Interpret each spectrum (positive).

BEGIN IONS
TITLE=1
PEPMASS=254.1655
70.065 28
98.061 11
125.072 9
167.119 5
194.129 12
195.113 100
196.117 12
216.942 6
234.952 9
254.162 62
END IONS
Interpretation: Small ions: 70.065 C4H8N+. RT = 4.2 min

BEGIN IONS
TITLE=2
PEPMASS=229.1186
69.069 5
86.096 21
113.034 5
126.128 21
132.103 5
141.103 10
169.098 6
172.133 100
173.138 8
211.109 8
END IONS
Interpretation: Tentative composition C10H17N2O4+. The call may need more than this one scan. Much of the strong signal is not assigned to this ion. RT = 6.4 min

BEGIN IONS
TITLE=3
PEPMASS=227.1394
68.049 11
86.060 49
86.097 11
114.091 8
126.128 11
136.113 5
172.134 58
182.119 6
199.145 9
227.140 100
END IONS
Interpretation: [M+H]+ of C11H18N2O3; a weak lead is cyclo(L-Leu-L-4-Hyp), CC(C)CC1NC(=O)C2CC(O)CN2C1=O or something close to it. Likely class: Carboxylic acids and derivatives. RT = 6.5 min.
Assigned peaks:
68.049 C4H6N+
86.060 C4H8NO+
86.097 C5H12N+
114.091 C6H12NO+
126.128 C8H16N+
136.113 C9H14N+ (loss of C2H5NO3)
172.134 C9H18NO2+ (loss of C2HNO)
182.119 C10H16NO2+ (loss of CH3NO)
199.145 C10H19N2O2+ (loss of CO)
227.140 C11H19N2O3+ precursor
Chance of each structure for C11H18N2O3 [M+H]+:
cyclo(L-Leu-L-4-Hyp), CC(C)CC1NC(=O)C2CC(O)CN2C1=O, p=20%
CC(C)CC1NC(=O)C2C(O)CCN2C1=O, p=10%
CC(C)CC1N=C(O)C2CCC(O)N2C1=O, p=4%
CCC(C)C1NC(=O)C2CCC(O)N2C1=O, p=3%
none of these, p=63%

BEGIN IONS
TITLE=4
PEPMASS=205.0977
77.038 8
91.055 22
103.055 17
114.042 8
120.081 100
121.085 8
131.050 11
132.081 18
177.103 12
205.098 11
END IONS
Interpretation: [M+H]+ of C11H12N2O2; a weak lead is O=C1CNC(=O)C(Cc2ccccc2)N1 or something close to it. Likely class: Carboxylic acids and derivatives. RT = 6.6 min.
Assigned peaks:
77.038 C6H5+
91.055 C7H7+
103.055 C8H7+
120.081 C8H10N+ (loss of C3H3NO2)
131.050 C9H7O+ (loss of C2H6N2O)
132.081 C9H10N+ (loss of C2H3NO2)
177.103 C10H13N2O+ (loss of CO)
205.098 C11H13N2O2+ precursor
Chance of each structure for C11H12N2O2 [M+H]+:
O=C1CNC(=O)C(Cc2ccccc2)N1, p=57%
none of these, p=43%

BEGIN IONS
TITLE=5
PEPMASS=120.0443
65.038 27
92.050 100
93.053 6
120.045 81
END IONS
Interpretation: [M+H-H2O]+ of C7H7NO2, probably 2-Aminobenzoic acid, Nc1ccccc1C(=O)O. RT = 6.8 min.
Assigned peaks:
65.038 C5H5+ (loss of C2HNO)
92.050 C6H6N+ (loss of CO)
120.045 C7H6NO+ precursor
Chance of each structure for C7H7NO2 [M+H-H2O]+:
2-Aminobenzoic acid, Nc1ccccc1C(=O)O, p=85%
none of these, p=15%

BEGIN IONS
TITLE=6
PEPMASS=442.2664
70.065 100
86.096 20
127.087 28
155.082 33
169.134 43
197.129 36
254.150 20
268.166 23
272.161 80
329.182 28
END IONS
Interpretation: [M+H]+ of C20H35N5O6; a weak lead is CCC(C)C(N)C(=O)N1CCCC1C(=O)NCC(=O)NC(C(=O)NCC(=O)O)C(C)C or something close to it. Likely class: Polypeptides. RT = 7.1 min.
Assigned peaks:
70.065 C4H8N+
86.096 C5H12N+
127.087 C6H11N2O+
155.082 C7H11N2O2+
169.134 C9H17N2O+
197.129 C10H17N2O2+
254.150 C12H20N3O3+
268.166 C13H22N3O3+
272.161 C12H22N3O4+
329.182 C14H25N4O5+

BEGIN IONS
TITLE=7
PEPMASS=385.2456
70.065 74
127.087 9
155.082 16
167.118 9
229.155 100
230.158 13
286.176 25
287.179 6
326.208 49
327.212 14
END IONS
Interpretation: Tentative composition C18H33N4O5+. The call may need more than this one scan. RT = 7.7 min.
Assigned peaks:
70.065 C4H8N+
127.087 C6H11N2O+
155.082 C7H11N2O2+
167.118 C9H15N2O+
229.155 C11H21N2O3+
286.176 C13H24N3O4+ (loss of C5H9NO)
326.208 C16H28N3O4+ (loss of C2H5NO)

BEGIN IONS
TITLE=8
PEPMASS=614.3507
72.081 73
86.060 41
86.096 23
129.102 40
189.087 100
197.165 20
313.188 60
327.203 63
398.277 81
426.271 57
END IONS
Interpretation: Likely formula C27H47N7O9 ([M+H]+, ion C27H48N7O9+). RT = 7.8 min.
Assigned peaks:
72.081 C4H10N+
86.060 C4H8NO+
86.096 C5H12N+
129.102 C6H13N2O+
189.087 C7H13N2O4+
197.165 C11H21N2O+

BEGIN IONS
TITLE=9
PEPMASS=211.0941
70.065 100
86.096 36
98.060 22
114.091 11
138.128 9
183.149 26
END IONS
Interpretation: Small ions: 70.065 C4H8N+. RT = 8.1 min

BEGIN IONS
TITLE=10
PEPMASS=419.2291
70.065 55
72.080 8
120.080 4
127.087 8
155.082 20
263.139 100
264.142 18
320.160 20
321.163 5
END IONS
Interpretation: Small ions: 155.082 C7H11N2O2+, 72.080 C4H10N+, 70.065 C4H8N+. Ranked ion formulas (unconfirmed): C21H31N4O5+ 0.26. RT = 8.2 min

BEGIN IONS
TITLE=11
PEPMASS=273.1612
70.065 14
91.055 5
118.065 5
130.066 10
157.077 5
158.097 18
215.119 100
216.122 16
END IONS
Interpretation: Small ions: 158.097 C11H12N+, 130.066 C9H8N+, 118.065 C8H8N+, 91.055 C7H7+, 70.065 C4H8N+. Ranked ion formulas (unconfirmed): C16H21N2O2+ 0.33. RT = 8.5 min

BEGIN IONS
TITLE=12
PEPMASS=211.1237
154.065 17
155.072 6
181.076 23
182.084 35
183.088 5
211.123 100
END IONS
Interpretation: [M+H]+ of C14H14N2; best candidate, uncertain: 1-propyl-9H-pyrido[3,4-b]indole, CCCc1nccc2c1[nH]c1ccccc12. RT = 9.2 min.
Assigned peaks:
154.065 C11H8N+ (loss of C3H7N)
155.072 C11H9N+•
181.076 C12H9N2+ (loss of C2H6)
182.084 C12H10N2+•
211.123 C14H15N2+ precursor
Chance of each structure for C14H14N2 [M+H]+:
1-propyl-9H-pyrido[3,4-b]indole, CCCc1nccc2c1[nH]c1ccccc12, p=67%
none of these, p=33%

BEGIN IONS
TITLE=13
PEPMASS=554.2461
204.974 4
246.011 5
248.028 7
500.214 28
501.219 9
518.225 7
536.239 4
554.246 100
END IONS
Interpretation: Neutral losses: 2 H2O to 518.225, 3 H2O to 500.214. RT = 11.4 min

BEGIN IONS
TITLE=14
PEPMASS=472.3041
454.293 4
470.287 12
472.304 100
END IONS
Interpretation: Likely formula C26H43NO5 ([M+Na]+, ion C26H43NNaO5+). RT = 13.3 min

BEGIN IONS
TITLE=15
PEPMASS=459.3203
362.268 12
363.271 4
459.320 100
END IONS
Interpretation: Tentative composition C25H44N2NaO4+. RT = 17.9 min

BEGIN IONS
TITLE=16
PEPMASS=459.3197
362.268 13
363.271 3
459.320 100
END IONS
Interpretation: Tentative composition C25H44N2NaO4+. RT = 17.9 min

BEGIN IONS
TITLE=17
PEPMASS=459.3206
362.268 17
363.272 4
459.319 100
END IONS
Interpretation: Tentative composition C25H44N2NaO4+. RT = 18.0 min

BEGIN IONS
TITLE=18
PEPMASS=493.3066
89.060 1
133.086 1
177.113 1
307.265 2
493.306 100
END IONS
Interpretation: Tentative composition C30H41N2O4+. This scan alone may not settle the call. RT = 19.0 min.
Assigned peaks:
307.265 C20H35O2+
493.306 C30H41N2O4+ precursor

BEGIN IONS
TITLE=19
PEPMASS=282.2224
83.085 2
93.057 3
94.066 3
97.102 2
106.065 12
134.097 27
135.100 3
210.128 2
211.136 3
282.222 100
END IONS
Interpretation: [M+H]+ of C20H27N; best candidate, uncertain: N-phenyl-4-(2,4,4-trimethylpentan-2-yl)aniline, CC(C)(C)CC(C)(C)c1ccc(Nc2ccccc2)cc1. Likely class: Benzene and substituted derivatives. RT = 19.0 min.
Assigned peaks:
83.085 C6H11+
93.057 C6H7N+•
94.066 C6H8N+
97.102 C7H13+
106.065 C7H8N+
134.097 C9H12N+
210.128 C15H16N+ (loss of C5H12)
211.136 C15H17N+•
282.222 C20H28N+ precursor
Chance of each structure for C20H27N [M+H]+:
N-phenyl-4-(2,4,4-trimethylpentan-2-yl)aniline, CC(C)(C)CC(C)(C)c1ccc(Nc2ccccc2)cc1, p=54%
DBDPA, CC(C)(C)c1ccc(Nc2ccc(C(C)(C)C)cc2)cc1, p=10%
4-(2-methylheptan-2-yl)-N-phenylaniline, CCCCCC(C)(C)c1ccc(Nc2ccccc2)cc1, p=6%
none of these, p=30%

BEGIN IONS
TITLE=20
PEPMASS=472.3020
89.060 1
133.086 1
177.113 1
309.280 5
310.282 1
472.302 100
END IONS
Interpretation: Small ions: 133.086 C6H13O3+, 89.060 C4H9O2+. RT = 20.0 min

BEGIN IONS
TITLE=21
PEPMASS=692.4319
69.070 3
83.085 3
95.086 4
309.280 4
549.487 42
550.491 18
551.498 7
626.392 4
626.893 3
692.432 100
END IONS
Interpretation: Small ions: 95.086 C7H11+, 69.070 C5H9+. RT = 20.1 min

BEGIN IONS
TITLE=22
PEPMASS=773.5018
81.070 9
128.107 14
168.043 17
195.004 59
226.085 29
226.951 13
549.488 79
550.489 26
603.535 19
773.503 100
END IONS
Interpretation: Small ions: 128.107 C7H14NO+, 81.070 C6H9+. RT = 20.2 min

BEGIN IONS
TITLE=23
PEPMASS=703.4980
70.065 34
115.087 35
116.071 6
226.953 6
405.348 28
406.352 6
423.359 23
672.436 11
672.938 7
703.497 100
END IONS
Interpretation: Small ions: 116.071 C5H10NO2+, 115.087 C5H11N2O+, 70.065 C4H8N+. RT = 21.1 min

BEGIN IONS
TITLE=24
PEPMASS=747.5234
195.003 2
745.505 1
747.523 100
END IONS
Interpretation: Ion formula C38H76NaO12+; adduct and structure open. This ion alone may not settle the call. RT = 21.1 min

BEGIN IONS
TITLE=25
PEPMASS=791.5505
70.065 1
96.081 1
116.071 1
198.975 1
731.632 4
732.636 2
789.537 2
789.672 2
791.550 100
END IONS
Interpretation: Small ions: 116.071 C5H10NO2+, 96.081 C6H10N+, 70.065 C4H8N+. RT = 21.2 min

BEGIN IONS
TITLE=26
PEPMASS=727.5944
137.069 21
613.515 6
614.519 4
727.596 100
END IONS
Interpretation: Likely formula C43H80N2O5 ([M+Na]+, ion C43H80N2NaO5+). Likely class: Carboxylic acids and derivatives. This ion alone may not settle the call. RT = 21.4 min.
Assigned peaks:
137.069 C5H10N2NaO+
613.515 C38H70NaO4+
727.596 C43H80N2NaO5+ precursor

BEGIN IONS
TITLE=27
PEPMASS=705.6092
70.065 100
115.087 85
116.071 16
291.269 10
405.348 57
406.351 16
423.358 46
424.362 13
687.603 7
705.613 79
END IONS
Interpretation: Small ions: 116.071 C5H10NO2+, 115.087 C5H11N2O+, 70.065 C4H8N+. RT = 21.5 min

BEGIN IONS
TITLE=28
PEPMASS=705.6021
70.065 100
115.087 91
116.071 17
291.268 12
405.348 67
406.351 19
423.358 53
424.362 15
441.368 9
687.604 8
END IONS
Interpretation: Small ions: 116.071 C5H10NO2+, 115.087 C5H11N2O+, 70.065 C4H8N+. RT = 21.5 min

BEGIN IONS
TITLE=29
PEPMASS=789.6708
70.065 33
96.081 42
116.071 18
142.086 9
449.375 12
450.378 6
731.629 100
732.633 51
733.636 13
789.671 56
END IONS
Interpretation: Small ions: 116.071 C5H10NO2+, 96.081 C6H10N+, 70.065 C4H8N+. RT = 22.0 min

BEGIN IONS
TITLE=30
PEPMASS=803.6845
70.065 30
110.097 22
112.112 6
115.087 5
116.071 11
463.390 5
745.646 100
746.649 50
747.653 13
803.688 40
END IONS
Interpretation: Small ions: 116.071 C5H10NO2+, 115.087 C5H11N2O+, 112.112 C7H14N+, 110.097 C7H12N+, 70.065 C4H8N+. RT = 22.0 min

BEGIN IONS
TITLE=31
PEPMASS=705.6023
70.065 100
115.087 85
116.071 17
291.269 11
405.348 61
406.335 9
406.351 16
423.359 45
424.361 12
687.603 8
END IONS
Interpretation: Small ions: 116.071 C5H10NO2+, 115.087 C5H11N2O+, 70.065 C4H8N+. RT = 22.0 min

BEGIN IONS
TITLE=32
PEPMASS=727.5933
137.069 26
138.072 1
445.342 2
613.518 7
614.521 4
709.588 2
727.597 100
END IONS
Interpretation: Likely formula C43H80N2O5 ([M+Na]+, ion C43H80N2NaO5+). This ion alone may not settle the call. RT = 22.3 min.
Assigned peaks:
137.069 C5H10N2NaO+
709.588 C43H78N2NaO4+ (loss of H2O)
727.597 C43H80N2NaO5+ precursor

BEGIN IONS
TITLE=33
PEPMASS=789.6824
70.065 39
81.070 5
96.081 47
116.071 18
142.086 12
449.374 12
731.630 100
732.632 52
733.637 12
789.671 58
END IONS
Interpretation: Small ions: 116.071 C5H10NO2+, 96.081 C6H10N+, 81.070 C6H9+, 70.065 C4H8N+. RT = 22.3 min

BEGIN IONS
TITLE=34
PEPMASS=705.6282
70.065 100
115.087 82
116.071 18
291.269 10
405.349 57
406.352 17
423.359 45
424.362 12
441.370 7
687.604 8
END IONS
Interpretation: Small ions: 116.071 C5H10NO2+, 115.087 C5H11N2O+, 70.065 C4H8N+. RT = 22.6 min

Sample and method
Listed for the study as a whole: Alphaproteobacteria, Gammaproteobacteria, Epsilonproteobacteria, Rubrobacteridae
Mass spectrometer: maXis
Run details: material: bacterial cells; extract: acetone extract of biomass; method: C18 reversed phase, positive ESI, maXis QToF
Data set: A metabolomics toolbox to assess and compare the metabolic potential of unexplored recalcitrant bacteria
Keywords: recalcitrant bacteria, marine bacteria, soil bacteria, novel bacteria species
Accession: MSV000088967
